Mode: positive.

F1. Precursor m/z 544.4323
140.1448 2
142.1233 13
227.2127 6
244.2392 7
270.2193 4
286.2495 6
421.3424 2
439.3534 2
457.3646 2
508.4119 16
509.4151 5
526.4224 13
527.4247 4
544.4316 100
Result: Precursor loses H2O to 526.4224, 2 H2O to 508.4119. Small ions: 140.1448 C9H18N+. tR 4.3 min.

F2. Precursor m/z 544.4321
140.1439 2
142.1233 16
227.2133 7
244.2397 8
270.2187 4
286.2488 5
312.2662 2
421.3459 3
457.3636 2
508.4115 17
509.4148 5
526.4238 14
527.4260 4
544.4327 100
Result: Precursor loses H2O to 526.4238, 2 H2O to 508.4115. Small ions: 140.1439 C9H18N+. tR 4.3 min.

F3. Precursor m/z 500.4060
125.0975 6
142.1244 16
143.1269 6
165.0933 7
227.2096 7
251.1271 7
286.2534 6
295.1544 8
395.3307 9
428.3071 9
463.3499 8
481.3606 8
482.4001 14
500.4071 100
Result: Candidate ion formulas, none certain: C27H54N3O5+, score 0.10. Precursor loses H2O to 482.4001. tR 4.3 min.

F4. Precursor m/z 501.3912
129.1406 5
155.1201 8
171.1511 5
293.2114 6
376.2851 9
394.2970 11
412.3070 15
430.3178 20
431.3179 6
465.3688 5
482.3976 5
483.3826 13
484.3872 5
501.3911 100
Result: Candidate ion formulas, none certain: C28H49N6O2+, score 0.21. Precursor loses H2O to 483.3826, 2 H2O to 465.3688. Small ions: 129.1406 C7H17N2+. tR 4.5 min.

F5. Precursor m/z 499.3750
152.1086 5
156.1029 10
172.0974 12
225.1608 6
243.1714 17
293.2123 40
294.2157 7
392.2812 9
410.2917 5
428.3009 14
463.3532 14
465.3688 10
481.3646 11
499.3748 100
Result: Best ion formula, uncertain: C27H51N2O6+. Estimated probability 0.76. tR 4.5 min.
Peak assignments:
  m/z 499.3748 precursor
  m/z 481.3646 C27H49N2O5+ loss of H2O
  m/z 463.3532 C27H47N2O4+ loss of 2 H2O
  m/z 428.3009 C23H42NO6+ loss of C4H9N
  m/z 410.2917 C23H40NO5+ loss of C4H11NO
  m/z 293.2123 C18H29O3+
  m/z 243.1714 C12H23N2O3+
  m/z 225.1608 C12H21N2O2+
  m/z 172.0974 C8H14NO3+
  m/z 156.1029 C8H14NO2+
  m/z 152.1086 C9H14NO+

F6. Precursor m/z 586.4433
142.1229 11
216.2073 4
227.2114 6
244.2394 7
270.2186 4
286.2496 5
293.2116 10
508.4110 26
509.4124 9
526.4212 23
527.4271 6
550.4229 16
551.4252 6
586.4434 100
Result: Best ion formula, uncertain: C31H60N3O7+. Estimated probability 0.54. tR 4.7 min.
Peak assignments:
  m/z 586.4434 precursor
  m/z 550.4229 C31H56N3O5+ loss of 2 H2O
  m/z 526.4212 C29H56N3O5+ loss of C2H4O2
  m/z 508.4110 C29H54N3O4+ loss of C2H6O3
  m/z 286.2496 C15H32N3O2+
  m/z 270.2186 C14H28N3O2+
  m/z 244.2394 C13H30N3O+
  m/z 227.2114 C13H27N2O+
  m/z 216.2073 C11H26N3O+
  m/z 142.1229 C8H16NO+

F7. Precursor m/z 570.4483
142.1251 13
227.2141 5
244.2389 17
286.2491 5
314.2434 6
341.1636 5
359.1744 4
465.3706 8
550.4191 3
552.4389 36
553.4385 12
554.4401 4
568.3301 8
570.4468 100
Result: Best ion formula, uncertain: C31H60N3O6+. Estimated probability 0.51. tR 4.8 min.
Peak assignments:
  m/z 570.4468 precursor
  m/z 552.4389 C31H58N3O5+ loss of H2O
  m/z 465.3706 C27H49N2O4+ loss of C4H11NO2
  m/z 314.2434 C16H32N3O3+
  m/z 286.2491 C15H32N3O2+
  m/z 244.2389 C13H30N3O+
  m/z 227.2141 C13H27N2O+
  m/z 142.1251 C8H16NO+

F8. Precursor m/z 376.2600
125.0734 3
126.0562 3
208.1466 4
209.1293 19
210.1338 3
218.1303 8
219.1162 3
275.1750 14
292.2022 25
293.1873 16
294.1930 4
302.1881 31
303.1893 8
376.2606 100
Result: [M+H]+ of C21H33N3O3, probably CC(C)(C)C(=O)Nc1cc(NC(=O)C(C)(C)C)cc(NC(=O)C(C)(C)C)c1. Class: Benzene and substituted derivatives. Estimated probability 0.70. tR 5.5 min.
Candidates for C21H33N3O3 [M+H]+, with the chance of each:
  70% CC(C)(C)C(=O)Nc1cc(NC(=O)C(C)(C)C)cc(NC(=O)C(C)(C)C)c1
  30% other
Peak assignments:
  m/z 376.2606 precursor
  m/z 302.1881 C17H24N3O2+ loss of C4H10O
  m/z 293.1873 C16H25N2O3+ loss of C5H9N
  m/z 292.2022 C16H26N3O2+ (piece *Nc1cc(NC(=O)C(C)(C)C)cc(NC(=O)C(C)(C)C)c1)
  m/z 275.1750 C16H23N2O2+ (piece *c1cc(NC(=O)C(C)(C)C)cc(NC(=O)C(C)(C)C)c1)
  m/z 219.1162 C12H15N2O2+ loss of C9H19NO
  m/z 218.1303 C12H16N3O+ loss of C9H18O2
  m/z 209.1293 C11H17N2O2+ loss of C10H17NO
  m/z 208.1466 C11H18N3O+ loss of C10H16O2
  m/z 126.0562 C6H8NO2+
  m/z 125.0734 C6H9N2O+

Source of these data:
Species: Ceratotherium simum simum
Mass spectrometer: maXis
Study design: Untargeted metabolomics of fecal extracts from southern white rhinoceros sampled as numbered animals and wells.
This injection: material: feces; method: C18 RP-UHPLC, positive mode, Bruker maXis Impact; extract: methanol
Project: SD Zoo - TheWilds - Maxis
Keywords: Rhino, fecal
